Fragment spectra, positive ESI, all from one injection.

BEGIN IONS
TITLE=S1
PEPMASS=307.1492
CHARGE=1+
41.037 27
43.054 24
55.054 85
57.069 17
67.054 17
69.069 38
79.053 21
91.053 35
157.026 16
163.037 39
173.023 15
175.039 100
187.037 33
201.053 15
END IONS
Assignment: By mass alone: 69.069 C5H9+, 67.054 C5H7+, 57.069 C4H9+, 55.054 C4H7+, 43.054 C3H7+. Observed at 9.2 min.

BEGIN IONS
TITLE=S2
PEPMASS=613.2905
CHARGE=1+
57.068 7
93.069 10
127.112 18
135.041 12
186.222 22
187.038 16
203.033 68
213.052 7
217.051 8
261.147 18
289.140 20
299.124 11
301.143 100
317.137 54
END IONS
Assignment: By mass alone: 127.112 C8H15O+, 93.069 C7H9+. Observed at 9.2 min.

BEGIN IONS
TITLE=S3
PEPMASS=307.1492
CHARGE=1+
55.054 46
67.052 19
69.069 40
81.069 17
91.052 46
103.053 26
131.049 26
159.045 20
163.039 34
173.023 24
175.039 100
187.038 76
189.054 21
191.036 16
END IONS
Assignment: By mass alone: 81.069 C6H9+, 69.069 C5H9+, 55.054 C4H7+. Observed at 9.2 min.

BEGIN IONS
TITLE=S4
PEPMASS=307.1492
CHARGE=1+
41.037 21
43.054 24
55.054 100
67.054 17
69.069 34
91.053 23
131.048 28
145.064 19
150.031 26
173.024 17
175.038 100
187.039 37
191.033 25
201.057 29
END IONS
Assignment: By mass alone: 69.069 C5H9+, 67.054 C5H7+, 55.054 C4H7+, 43.054 C3H7+. Observed at 9.3 min.

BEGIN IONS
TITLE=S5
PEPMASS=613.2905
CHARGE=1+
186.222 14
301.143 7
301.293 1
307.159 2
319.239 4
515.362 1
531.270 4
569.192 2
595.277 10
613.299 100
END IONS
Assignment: Ranked ion formulas (unconfirmed): C26H50N2O10PS+ (score 0.25, explains 87%). Observed at 9.3 min.

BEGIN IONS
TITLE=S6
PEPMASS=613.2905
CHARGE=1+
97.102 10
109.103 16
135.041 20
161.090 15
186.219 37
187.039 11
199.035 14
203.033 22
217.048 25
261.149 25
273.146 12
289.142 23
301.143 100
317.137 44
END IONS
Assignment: By mass alone: 97.102 C7H13+. Observed at 9.3 min.

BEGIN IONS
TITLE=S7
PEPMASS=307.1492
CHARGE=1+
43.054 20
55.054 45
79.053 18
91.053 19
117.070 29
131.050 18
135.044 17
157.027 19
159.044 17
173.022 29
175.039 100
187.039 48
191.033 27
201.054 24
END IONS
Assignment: Ion formula probably C15H24NaO5+. The call may need more than this one scan. Observed at 9.3 min.

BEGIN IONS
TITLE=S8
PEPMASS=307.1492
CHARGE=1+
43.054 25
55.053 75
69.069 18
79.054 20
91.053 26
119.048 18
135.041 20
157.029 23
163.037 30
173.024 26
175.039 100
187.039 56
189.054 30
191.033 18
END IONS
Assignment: By mass alone: 79.054 C6H7+, 69.069 C5H9+, 55.053 C4H7+, 43.054 C3H7+. Observed at 9.3 min.

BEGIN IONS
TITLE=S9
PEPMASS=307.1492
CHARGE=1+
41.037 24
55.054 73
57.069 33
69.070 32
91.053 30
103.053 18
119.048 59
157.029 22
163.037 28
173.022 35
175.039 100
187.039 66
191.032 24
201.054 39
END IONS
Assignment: By mass alone: 69.070 C5H9+, 57.069 C4H9+, 55.054 C4H7+, 41.037 C3H5+. Observed at 9.4 min.

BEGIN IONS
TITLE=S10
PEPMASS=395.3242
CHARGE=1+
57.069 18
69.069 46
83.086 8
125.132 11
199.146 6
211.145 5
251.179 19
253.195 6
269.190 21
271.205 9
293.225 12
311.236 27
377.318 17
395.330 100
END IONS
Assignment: By mass alone: 125.132 C9H17+, 83.086 C6H11+, 69.069 C5H9+, 57.069 C4H9+. Ranked ion formulas (unconfirmed): C23H43N2O3+ (score 0.12, explains 47%). Observed at 9.4 min.

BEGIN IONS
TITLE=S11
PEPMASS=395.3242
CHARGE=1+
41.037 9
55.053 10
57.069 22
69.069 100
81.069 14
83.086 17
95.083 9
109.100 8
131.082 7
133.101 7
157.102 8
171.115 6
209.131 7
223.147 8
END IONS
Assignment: By mass alone: 157.102 C12H13+, 133.101 C10H13+, 83.086 C6H11+, 81.069 C6H9+, 69.069 C5H9+, 57.069 C4H9+, 55.053 C4H7+. Ranked ion formulas (unconfirmed): C23H43N2O3+ (score 0.25, explains 71%). Observed at 9.4 min.

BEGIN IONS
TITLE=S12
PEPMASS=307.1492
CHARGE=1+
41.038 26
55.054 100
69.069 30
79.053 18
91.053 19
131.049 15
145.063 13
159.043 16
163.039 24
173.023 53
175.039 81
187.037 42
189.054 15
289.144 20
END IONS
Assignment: By mass alone: 69.069 C5H9+, 55.054 C4H7+, 41.038 C3H5+. Observed at 9.4 min.

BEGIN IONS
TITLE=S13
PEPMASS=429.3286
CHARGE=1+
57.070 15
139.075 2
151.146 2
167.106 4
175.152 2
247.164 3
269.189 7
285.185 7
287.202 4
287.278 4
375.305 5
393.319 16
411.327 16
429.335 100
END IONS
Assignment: By mass alone: 57.070 C4H9+. Observed at 9.4 min.

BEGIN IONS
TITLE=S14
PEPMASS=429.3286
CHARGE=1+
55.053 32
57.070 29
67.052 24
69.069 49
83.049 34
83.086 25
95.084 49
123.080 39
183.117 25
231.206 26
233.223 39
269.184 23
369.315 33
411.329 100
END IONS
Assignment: By mass alone: 83.086 C6H11+, 69.069 C5H9+, 57.070 C4H9+, 55.053 C4H7+. Observed at 9.4 min.

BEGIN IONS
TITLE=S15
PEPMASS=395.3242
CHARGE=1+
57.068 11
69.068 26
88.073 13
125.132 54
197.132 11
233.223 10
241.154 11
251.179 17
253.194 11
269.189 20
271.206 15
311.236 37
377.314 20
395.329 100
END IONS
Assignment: Precursor loses H2O to 377.314. By mass alone: 125.132 C9H17+. Observed at 9.5 min.

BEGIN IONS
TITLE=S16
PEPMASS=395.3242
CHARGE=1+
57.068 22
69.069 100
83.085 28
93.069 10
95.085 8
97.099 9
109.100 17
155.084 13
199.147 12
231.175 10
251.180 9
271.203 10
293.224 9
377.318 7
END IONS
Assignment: By mass alone: 109.100 C8H13+, 93.069 C7H9+, 83.085 C6H11+, 69.069 C5H9+. Ranked ion formulas (unconfirmed): C23H43N2O3+ (score 0.32, explains 57%). Observed at 9.5 min.

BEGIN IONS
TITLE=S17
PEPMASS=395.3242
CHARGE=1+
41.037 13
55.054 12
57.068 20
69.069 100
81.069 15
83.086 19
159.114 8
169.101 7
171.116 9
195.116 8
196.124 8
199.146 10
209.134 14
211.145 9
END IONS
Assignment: By mass alone: 169.101 C13H13+, 83.086 C6H11+, 81.069 C6H9+, 55.054 C4H7+. Observed at 9.5 min.

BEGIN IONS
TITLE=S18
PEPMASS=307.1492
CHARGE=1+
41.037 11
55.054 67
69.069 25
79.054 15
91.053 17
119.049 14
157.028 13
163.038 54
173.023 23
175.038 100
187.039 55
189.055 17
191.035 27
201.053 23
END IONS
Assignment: By mass alone: 79.054 C6H7+, 69.069 C5H9+, 55.054 C4H7+, 41.037 C3H5+. Observed at 9.5 min.

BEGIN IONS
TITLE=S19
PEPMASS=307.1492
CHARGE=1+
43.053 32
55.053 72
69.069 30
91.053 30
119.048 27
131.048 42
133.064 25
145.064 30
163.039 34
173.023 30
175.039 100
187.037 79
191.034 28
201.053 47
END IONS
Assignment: Ion formula probably C15H24NaO5+. The call may need more than this one scan. Observed at 9.5 min.
Peak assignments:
  43.053 C3H7+
  55.053 C4H7+
  69.069 C5H9+
  91.053 C7H7+
  119.048 C6H8NaO+
  131.048 C9H7O+
  133.064 C9H9O+
  145.064 C10H9O+
  163.039 C9H7O3+

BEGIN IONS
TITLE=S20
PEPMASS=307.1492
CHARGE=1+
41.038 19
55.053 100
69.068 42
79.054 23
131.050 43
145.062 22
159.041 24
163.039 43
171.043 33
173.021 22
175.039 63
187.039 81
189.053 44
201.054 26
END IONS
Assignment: By mass alone: 79.054 C6H7+, 41.038 C3H5+. Observed at 9.5 min.

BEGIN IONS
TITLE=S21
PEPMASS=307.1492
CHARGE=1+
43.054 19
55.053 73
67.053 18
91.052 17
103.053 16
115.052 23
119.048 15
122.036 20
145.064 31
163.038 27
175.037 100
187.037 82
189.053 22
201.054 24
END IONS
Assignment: By mass alone: 55.053 C4H7+, 43.054 C3H7+. Observed at 9.6 min.

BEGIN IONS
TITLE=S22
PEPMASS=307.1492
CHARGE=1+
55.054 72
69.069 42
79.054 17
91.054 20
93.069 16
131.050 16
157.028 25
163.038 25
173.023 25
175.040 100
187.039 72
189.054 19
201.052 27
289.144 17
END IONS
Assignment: By mass alone: 91.054 C7H7+, 79.054 C6H7+, 69.069 C5H9+, 55.054 C4H7+. Commonly read as 91.054 (benzyl or tropylium), though other structures fit. Observed at 9.6 min.

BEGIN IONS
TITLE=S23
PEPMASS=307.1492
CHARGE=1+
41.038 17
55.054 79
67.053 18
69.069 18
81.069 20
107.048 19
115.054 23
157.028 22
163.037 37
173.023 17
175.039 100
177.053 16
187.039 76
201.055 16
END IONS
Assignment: By mass alone: 115.054 C9H7+, 81.069 C6H9+, 69.069 C5H9+, 55.054 C4H7+, 41.038 C3H5+. Observed at 9.7 min.

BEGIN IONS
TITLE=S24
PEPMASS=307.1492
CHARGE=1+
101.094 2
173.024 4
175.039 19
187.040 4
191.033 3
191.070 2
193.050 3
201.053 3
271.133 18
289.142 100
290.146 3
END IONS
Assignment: Unassigned. Observed at 9.7 min.

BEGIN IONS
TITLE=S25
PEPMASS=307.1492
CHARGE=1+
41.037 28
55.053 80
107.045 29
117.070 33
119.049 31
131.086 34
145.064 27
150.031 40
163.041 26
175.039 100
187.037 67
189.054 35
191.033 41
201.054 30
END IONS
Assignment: By mass alone: 131.086 C10H11+, 117.070 C9H9+, 55.053 C4H7+. Observed at 9.7 min.

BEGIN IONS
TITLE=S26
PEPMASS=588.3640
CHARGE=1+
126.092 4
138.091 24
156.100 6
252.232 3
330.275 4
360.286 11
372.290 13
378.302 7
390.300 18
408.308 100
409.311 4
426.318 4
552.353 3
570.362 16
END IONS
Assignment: Ranked ion formulas (unconfirmed): C32H50N3O7+ (score 0.14, explains 83%). Observed at 9.7 min.

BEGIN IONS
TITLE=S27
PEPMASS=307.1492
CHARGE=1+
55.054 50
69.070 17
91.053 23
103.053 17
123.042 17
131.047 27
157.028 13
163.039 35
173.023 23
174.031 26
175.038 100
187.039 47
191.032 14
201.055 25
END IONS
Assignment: By mass alone: 69.070 C5H9+, 55.054 C4H7+. Observed at 9.8 min.

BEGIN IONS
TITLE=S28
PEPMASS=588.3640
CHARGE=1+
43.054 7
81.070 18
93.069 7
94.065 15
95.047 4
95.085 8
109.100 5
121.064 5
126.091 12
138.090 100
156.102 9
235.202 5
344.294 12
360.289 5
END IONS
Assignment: By mass alone: 156.102 C8H14NO2+, 95.085 C7H11+, 94.065 C6H8N+, 93.069 C7H9+, 81.070 C6H9+, 43.054 C3H7+. Observed at 9.8 min.

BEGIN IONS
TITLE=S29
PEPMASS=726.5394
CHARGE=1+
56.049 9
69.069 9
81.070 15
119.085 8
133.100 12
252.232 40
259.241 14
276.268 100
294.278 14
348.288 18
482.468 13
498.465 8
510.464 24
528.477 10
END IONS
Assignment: Ranked ion formulas (unconfirmed): C41H77NO7P+ (score 0.61, explains 97%). The first would be C41H76NO7P as [M+H]+. Under C41H77NO7P+: assigned ions: 528.477 C35H62NO2+, 498.465 C34H60NO+, 348.288 C22H38NO2+, 294.278 C19H36NO+, 276.268 C19H34N+, 259.241 C19H31+, 252.232 C16H30NO+, 133.100 C10H13+, 119.085 C9H11+, 81.070 C6H9+, 69.069 C5H9+, 56.049 C3H6N+. Observed at 9.8 min.

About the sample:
Source: Penicillium atrosanguineum
Acquired on: 6545 Q-TOF LC/MS
Preparation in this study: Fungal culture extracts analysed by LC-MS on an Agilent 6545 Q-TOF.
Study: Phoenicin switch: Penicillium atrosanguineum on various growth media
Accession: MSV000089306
